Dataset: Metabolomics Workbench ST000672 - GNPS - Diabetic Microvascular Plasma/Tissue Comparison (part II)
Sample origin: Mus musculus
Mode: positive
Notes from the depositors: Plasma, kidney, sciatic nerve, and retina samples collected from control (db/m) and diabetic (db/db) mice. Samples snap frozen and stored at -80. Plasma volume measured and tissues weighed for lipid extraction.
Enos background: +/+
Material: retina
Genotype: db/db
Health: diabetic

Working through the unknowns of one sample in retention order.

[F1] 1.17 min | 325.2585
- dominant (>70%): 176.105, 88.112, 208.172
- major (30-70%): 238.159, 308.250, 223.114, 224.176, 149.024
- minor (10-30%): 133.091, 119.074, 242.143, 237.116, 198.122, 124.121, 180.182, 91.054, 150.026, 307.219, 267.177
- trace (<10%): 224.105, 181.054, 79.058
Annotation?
By mass alone: 91.054 C7H7+, 88.112 C5H14N+. No formula scored well. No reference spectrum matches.

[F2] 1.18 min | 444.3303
- dominant (>70%): 444.332 [C24H46NO6+ (precursor)]
- major (30-70%): 427.307 [C24H43O6+ loss of NH3], 315.182 [C16H27O6+]
- minor (10-30%): 277.212
- trace (<10%): 347.316 [C20H43O4+ loss of C4H3NO2], 165.087, 100.112, 399.253, 235.975, 277.230, 88.114, 427.380, 364.334, 384.015, 121.063, 83.088, 426.350, 385.228, 340.024, 315.205, 217.960, 426.369
What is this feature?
[M+NH4]+ of C24H42O6; best candidate, uncertain: CC(C)(C)CC(C)(C)c1ccc(OCCOCCOCCOCCOCCO)cc1. Class: Benzene and substituted derivatives. A better scan would help confirm this.
Possible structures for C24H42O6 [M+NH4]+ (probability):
- CC(C)(C)CC(C)(C)c1ccc(OCCOCCOCCOCCOCCO)cc1 (68%)
- other (32%)

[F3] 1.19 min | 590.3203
- dominant (>70%): 590.320 [C30H50NNaO7P+ (precursor)]
- major (30-70%): 531.248 [C27H41NaO7P+ loss of C3H9N]
- trace (<10%): 407.252, 573.399, 146.982 [C2H5NaO4P+], 385.273, 133.083, 104.106, 529.543, 427.298, 291.231
Identity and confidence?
A weak lead: LPC 22:6, C30H50NO7P, [M+Na]+.

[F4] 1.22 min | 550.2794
- dominant (>70%): 533.253 [C32H37O7+ loss of NH3], 550.283 [C32H40NO7+ (precursor)]
- minor (10-30%): 119.087
- trace (<10%): 507.249, 265.100, 399.185, 433.150, 272.258, 533.207, 133.062, 100.112, 119.046
Identity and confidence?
Tentative composition C32H40NO7+.

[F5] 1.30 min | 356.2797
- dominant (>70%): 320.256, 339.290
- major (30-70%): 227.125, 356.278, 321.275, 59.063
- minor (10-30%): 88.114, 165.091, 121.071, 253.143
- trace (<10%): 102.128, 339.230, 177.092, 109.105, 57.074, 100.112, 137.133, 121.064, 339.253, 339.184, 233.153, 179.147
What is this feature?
Tentative composition C20H38NO4+. A better scan would help confirm this.

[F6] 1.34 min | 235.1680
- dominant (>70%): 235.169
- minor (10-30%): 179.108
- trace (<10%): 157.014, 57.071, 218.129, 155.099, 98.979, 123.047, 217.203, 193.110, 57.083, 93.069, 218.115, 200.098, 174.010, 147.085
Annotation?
Tentative composition C15H23O2+. A better scan would help confirm this.

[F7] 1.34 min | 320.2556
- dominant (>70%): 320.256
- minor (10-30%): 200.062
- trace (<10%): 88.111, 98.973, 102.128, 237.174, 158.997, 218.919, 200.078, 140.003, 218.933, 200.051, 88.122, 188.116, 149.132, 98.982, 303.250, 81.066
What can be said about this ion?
Composition C18H35NNaO2+; not identified further. Another ion of the same compound would help confirm this.

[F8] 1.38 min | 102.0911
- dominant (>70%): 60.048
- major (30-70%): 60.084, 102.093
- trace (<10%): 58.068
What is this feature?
Tentative composition C5H12NO+.

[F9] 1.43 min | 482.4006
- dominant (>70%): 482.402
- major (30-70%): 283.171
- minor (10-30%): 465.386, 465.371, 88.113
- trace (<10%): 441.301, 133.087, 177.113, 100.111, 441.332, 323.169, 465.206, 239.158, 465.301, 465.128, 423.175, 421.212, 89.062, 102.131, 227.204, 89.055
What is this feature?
By mass alone: 133.087 C6H13O3+, 88.113 C5H14N+. Commonly read as 133.087 (polyethylene glycol unit), though other structures fit. No formula scored well. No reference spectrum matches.

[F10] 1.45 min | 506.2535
- dominant (>70%): 489.227 [C30H33O6+ loss of NH3]
- major (30-70%): 365.270
- minor (10-30%): 105.070 [C8H9+], 369.172 [C25H23NO2+•], 249.112 [C14H17O4+]
- trace (<10%): 383.145, 369.190, 88.113, 119.049, 293.107, 229.087, 203.107
Annotation?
Tentative composition C30H36NO6+.

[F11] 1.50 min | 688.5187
- dominant (>70%): 688.520 [C34H74NO12+ (precursor)]
- minor (10-30%): 503.304 [C22H47O12+]
- trace (<10%): 671.487, 547.357, 133.084, 177.112 [C8H17O4+], 89.060 [C4H9O2+], 353.196 [C19H29O6+], 686.310, 671.406, 257.248 [C16H33O2+], 670.365, 371.226 [C16H35O9+], 628.203
What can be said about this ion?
Tentative composition C34H74NO12+.
Possible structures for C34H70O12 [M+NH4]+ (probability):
- CCCCCCCCCCCCOCCOCCOCCOCCOCCOCCOCCOCCOCCOCCOCCO (13%)
- CCCCCCCCCOCCOCCOCCOCCOCCOCCOCCOCCOCCOCCOCCOCCC (6%)
- other (81%)

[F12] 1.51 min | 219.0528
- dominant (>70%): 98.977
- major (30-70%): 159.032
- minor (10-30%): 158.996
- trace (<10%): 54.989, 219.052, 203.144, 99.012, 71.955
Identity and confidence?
Reads as metal adduct ion.

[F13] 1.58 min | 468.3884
- dominant (>70%): 468.387 [C24H54NO7+ (precursor)]
- major (30-70%): 283.174 [C12H27O7+]
- minor (10-30%): 451.362 [C24H51O7+ loss of NH3], 367.193
- trace (<10%): 133.086, 177.111, 89.060, 239.151, 451.345, 450.258, 57.073
What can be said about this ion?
[M+NH4]+ of C24H50O7; a weak lead is Hexaethylene glycol monododecyl ether, CCCCCCCCCCCCOCCOCCOCCOCCOCCOCCO or something close to it.
Possible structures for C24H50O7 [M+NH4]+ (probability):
- Hexaethylene glycol monododecyl ether, CCCCCCCCCCCCOCCOCCOCCOCCOCCOCCO (27%)
- CCCCCCCCCCC(C)OCCOCCOCCOCCOCCOCCO (in silico) (4%)
- CCCCCCCC(CCCC)OCCOCCOCCOCCOCCOCCO (3%)
- other (66%)

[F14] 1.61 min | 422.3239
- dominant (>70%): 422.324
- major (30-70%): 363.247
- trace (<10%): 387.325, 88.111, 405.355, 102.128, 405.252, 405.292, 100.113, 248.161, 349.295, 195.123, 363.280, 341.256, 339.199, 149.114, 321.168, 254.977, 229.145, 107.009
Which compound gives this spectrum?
Composition C23H45NNaO4+; not identified further. Another ion of the same compound would help confirm this.

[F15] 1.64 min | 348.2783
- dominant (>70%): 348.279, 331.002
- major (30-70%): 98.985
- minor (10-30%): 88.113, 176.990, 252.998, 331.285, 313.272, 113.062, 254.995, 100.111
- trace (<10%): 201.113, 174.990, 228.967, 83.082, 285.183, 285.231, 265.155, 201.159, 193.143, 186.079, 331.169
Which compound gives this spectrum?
By mass alone: 100.111 C6H14N+, 88.113 C5H14N+. No formula scored well. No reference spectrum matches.

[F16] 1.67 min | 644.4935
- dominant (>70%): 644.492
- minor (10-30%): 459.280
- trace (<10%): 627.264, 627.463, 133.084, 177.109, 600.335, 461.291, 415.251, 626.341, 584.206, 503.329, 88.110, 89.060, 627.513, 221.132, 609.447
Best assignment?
Tentative composition C32H70NO11+. A better scan would help confirm this.

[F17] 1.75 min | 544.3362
- dominant (>70%): 544.337 [C26H52NNaO7P+ (precursor)]
- major (30-70%): 485.262 [C23H43NaO7P+ loss of C3H9N]
- trace (<10%): 339.289, 146.983 [C4H4O4P+], 104.108, 459.171, 227.080 [C9H17NaO3P+], 542.642, 343.200, 224.025, 509.344, 135.080, 441.245, 542.600, 167.992, 486.192, 459.206
Annotation?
C26H52NNaO7P+; most likely C26H52NO7P as [M+Na]+. No structure assigned.

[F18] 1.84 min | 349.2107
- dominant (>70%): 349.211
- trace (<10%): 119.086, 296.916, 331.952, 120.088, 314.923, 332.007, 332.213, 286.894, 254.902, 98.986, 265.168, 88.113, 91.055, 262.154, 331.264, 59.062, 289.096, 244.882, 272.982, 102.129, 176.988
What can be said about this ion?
By mass alone: 119.086 C9H11+, 91.055 C7H7+, 88.113 C5H14N+. Commonly read as 91.055 (benzyl or tropylium), though other structures fit. No formula scored well. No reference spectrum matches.

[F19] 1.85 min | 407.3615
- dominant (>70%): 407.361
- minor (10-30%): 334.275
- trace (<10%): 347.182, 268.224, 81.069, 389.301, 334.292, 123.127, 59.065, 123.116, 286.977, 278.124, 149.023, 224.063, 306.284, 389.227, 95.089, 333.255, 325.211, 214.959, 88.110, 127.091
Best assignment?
By mass alone: 123.116 C9H15+, 81.069 C6H9+. No formula scored well. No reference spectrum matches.

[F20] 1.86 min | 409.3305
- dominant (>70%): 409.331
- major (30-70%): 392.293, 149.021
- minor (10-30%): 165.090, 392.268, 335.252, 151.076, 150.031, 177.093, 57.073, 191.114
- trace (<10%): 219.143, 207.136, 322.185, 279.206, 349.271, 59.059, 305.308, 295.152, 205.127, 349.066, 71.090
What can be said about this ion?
By mass alone: 59.059 C2H7N2+. No formula scored well. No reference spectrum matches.

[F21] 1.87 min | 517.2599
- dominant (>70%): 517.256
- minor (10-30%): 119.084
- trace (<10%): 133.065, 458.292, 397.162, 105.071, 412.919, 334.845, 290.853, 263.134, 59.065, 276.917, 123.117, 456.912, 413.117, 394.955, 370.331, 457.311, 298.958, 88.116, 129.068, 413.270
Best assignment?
By mass alone: 123.117 C9H15+, 105.071 C8H9+. No formula scored well. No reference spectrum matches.

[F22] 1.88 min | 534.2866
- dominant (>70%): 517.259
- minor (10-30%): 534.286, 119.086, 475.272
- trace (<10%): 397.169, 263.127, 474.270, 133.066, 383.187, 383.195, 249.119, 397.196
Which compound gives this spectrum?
Losses from the precursor: NH3 to 517.259. By mass alone: 119.086 C9H11+. No formula scored well. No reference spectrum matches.
